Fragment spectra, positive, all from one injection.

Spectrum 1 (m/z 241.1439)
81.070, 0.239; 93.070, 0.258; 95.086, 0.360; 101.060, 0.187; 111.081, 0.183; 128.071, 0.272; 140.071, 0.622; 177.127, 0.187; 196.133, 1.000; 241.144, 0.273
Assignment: Tentative composition C13H21O4+. (p = 0.64). Observed at 170 s.
Assigned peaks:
  241.144 = precursor
  177.127 = C12H17O+ (CH2O2 + H2O lost)
  111.081 = C7H11O+
  101.060 = C5H9O2+
  95.086 = C7H11+
  93.070 = C7H9+
  81.070 = C6H9+

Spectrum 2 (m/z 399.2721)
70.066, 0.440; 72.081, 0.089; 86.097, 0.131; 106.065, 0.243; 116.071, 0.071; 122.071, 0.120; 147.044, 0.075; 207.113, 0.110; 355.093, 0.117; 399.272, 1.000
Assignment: Fragments with one fitting formula: 122.071 C6H8N3+, 116.071 C5H10NO2+, 106.065 C7H8N+, 86.097 C5H12N+, 72.081 C4H10N+, 70.066 C4H8N+. Possible markers: 86.097 (leucine or isoleucine immonium), 70.066 (proline immonium). Formula candidates: C18H35N6O4+ (score 0.34, explains 90%). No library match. Observed at 167 s.

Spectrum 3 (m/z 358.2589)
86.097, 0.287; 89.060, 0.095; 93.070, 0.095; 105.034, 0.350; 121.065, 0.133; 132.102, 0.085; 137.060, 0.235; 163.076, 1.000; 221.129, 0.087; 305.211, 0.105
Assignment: Tentative composition C19H36NO5+. (p = 0.89). Observed at 165 s.
Assigned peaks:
  305.211 = C19H29O3+ (2 H2O + NH3 lost)
  163.076 = C10H11O2+
  137.060 = C8H9O2+
  121.065 = C8H9O+
  105.034 = C7H5O+
  93.070 = C7H9+

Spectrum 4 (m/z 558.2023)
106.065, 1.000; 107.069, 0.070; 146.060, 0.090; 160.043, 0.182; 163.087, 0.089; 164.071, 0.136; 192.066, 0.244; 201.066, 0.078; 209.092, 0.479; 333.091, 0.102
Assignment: Ion C26H32N5O7S+, likely [M+H]+ of C26H31N5O7S; structure open. (p = 0.85). Observed at 169 s.
Possible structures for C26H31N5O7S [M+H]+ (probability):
  CC1(C)SC(C(NC(=O)C(N)c2ccccc2)C(=O)NC(C(=O)NCC(=O)O)c2ccccc2)NC1C(=O)O (in silico) 0.20
  something else 0.80
Assigned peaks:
  209.092 = C10H13N2O3+
  192.066 = C10H10NO3+
  164.071 = C9H10NO2+
  163.087 = C9H11N2O+
  160.043 = C6H10NO2S+
  146.060 = C9H8NO+
  106.065 = C7H8N+

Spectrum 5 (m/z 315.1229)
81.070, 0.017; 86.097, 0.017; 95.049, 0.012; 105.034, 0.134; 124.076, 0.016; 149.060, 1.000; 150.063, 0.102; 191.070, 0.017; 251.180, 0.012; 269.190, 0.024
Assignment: [M+H]+ of C18H18O5, probably Diethylene glycol dibenzoate, O=C(OCCOCCOC(=O)c1ccccc1)c1ccccc1. (p = 0.84). Observed at 168 s.
Possible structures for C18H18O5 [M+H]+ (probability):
  Diethylene glycol dibenzoate, O=C(OCCOCCOC(=O)c1ccccc1)c1ccccc1 0.84
  something else 0.16
Assigned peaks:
  149.060 = C9H9O2+ (*CCOC(=O)c1ccccc1)
  105.034 = C7H5O+ benzoyl

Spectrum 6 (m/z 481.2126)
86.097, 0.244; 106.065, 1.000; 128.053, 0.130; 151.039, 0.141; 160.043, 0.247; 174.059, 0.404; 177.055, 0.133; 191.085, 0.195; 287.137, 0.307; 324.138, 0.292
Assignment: Tentative composition C22H33N4O6S+. This spectrum alone may not be enough to confirm it. (p = 0.63). Observed at 167 s.
Possible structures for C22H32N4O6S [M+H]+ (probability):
  penicilloyl polylysine, CC1(C)SC(C(NC(=O)Cc2ccccc2)C(=O)NCCCCC(N)C(=O)O)NC1C(=O)O 0.40
  something else 0.60
Assigned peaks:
  324.138 = C15H22N3O3S+
  287.137 = C13H21NO6+•
  177.055 = C10H9O3+
  174.059 = C7H12NO2S+
  160.043 = C6H10NO2S+
  151.039 = C8H7O3+
  128.053 = C6H10NS+
  106.065 = C7H8N+
  86.097 = C5H12N+

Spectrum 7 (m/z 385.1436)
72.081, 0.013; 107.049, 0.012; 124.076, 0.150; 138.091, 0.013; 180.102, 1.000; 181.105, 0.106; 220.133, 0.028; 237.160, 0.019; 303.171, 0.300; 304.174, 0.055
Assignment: Formula candidates: C17H25N2O6S+ (score 0.71, explains 90%). The first would be C17H24N2O6S as [M+H]+. If C17H25N2O6S+: fragments: 303.171 C17H23N2O3+, 180.102 C10H14NO2+, 124.076 C7H10NO+. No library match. Observed at 170 s.

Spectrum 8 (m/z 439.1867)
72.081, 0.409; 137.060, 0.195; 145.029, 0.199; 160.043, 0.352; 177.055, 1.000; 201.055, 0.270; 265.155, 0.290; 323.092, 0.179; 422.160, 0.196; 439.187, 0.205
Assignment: Tentative composition C24H27N2O6+. (p = 0.70). Observed at 166 s.
Assigned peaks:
  439.187 = precursor
  422.160 = C24H24NO6+ (NH3 lost)
  323.092 = C19H15O5+
  265.155 = C14H21N2O3+
  201.055 = C12H9O3+
  177.055 = C10H9O3+
  145.029 = C9H5O2+
  137.060 = C8H9O2+
  72.081 = C4H10N+

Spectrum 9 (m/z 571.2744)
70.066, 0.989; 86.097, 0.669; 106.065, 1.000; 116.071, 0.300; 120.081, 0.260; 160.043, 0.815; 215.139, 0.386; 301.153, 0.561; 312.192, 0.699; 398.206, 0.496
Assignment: Ion C27H40N4NaO8+, likely [M+Na]+ of C27H40N4O8; structure open. Likely class: Carboxylic acids and derivatives. Another ion of the same compound would help confirm this. (p = 0.89). Observed at 169 s.
Assigned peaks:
  398.206 = C20H29N3NaO4+
  312.192 = C15H26N3O4+
  301.153 = C15H22N2NaO3+
  215.139 = C10H19N2O3+
  120.081 = C8H10N+
  116.071 = C5H10NO2+
  106.065 = C7H8N+
  86.097 = C5H12N+
  70.066 = C4H8N+

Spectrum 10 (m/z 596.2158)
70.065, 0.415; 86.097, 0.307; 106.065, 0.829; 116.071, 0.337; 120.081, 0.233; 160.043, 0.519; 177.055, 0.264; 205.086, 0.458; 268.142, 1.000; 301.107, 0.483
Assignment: Fragments with one fitting formula: 120.081 C8H10N+, 116.071 C5H10NO2+, 106.065 C7H8N+, 86.097 C5H12N+, 70.065 C4H8N+. Possible markers: 120.081 (phenylalanine immonium), 86.097 (leucine or isoleucine immonium), 70.065 (proline immonium). No confident formula. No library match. Observed at 169 s.

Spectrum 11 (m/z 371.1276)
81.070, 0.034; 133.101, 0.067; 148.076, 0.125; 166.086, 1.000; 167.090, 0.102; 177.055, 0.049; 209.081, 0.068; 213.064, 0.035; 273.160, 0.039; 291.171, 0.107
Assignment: Neutral losses: SO3 to 291.171. Formula candidates: C16H23N2O6S+ (score 0.71, explains 94%). The first would be C16H22N2O6S as [M+H]+. If C16H23N2O6S+: peaks explained: 291.171 C16H23N2O3+, 209.081 C11H13O4+, 177.055 C10H9O3+, 166.086 C9H12NO2+, 148.076 C9H10NO+, 133.101 C10H13+. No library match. Observed at 165 s.

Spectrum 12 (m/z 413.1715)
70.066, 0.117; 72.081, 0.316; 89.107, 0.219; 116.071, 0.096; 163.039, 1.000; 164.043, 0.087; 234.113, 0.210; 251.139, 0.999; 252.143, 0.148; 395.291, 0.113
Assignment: [M+H]+ of C22H24N2O6; best candidate, uncertain: Dicaffeoylputrescine, O=C(C=Cc1ccc(O)c(O)c1)NCCCCNC(=O)C=Cc1ccc(O)c(O)c1. Likely class: Cinnamic acids and derivatives. (p = 0.63). Observed at 170 s.
Possible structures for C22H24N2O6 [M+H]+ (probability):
  Dicaffeoylputrescine, O=C(C=Cc1ccc(O)c(O)c1)NCCCCNC(=O)C=Cc1ccc(O)c(O)c1 0.63
  something else 0.37
Assigned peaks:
  251.139 = C13H19N2O3+
  234.113 = C13H16NO3+
  163.039 = C9H7O3+
  116.071 = C5H10NO2+
  89.107 = C4H13N2+
  72.081 = C4H10N+
  70.066 = C4H8N+

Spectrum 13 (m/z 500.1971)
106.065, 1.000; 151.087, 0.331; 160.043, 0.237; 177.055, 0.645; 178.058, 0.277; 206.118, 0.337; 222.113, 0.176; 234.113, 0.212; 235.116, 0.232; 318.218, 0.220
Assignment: Fragments with one fitting formula: 151.087 C8H11N2O+, 106.065 C7H8N+. Formula candidates: C24H30N5O5S+ (score 0.25, explains 91%). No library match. Observed at 166 s.

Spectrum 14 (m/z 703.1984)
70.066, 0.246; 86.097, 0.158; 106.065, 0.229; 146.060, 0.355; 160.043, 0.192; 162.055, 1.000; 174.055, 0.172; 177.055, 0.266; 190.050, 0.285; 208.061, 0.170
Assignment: Fragments with one fitting formula: 106.065 C7H8N+, 86.097 C5H12N+, 70.066 C4H8N+. Possible markers: 86.097 (leucine or isoleucine immonium), 70.066 (proline immonium). No confident formula. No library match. Observed at 168 s.

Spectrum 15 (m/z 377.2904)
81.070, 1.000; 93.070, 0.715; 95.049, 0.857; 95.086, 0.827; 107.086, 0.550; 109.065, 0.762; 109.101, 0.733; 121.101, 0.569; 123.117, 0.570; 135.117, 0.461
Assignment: Fragments with one fitting formula: 135.117 C10H15+, 123.117 C9H15+, 121.101 C9H13+, 109.101 C8H13+, 109.065 C7H9O+, 107.086 C8H11+, 95.086 C7H11+, 95.049 C6H7O+, 93.070 C7H9+, 81.070 C6H9+. No confident formula. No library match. Observed at 169 s.

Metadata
Species: Mus musculus
Instrument: Q Exactive
Study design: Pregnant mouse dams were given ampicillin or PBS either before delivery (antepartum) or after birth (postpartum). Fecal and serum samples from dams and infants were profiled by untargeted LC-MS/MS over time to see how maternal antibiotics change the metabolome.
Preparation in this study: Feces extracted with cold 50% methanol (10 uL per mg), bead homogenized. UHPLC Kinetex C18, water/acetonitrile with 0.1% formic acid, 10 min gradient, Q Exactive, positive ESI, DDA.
Material: feces
Method: C18 positive mode DDA Q Exactive
Project: Maternal Infant Mouse Antibiotics
Tags: antibiotics, milk
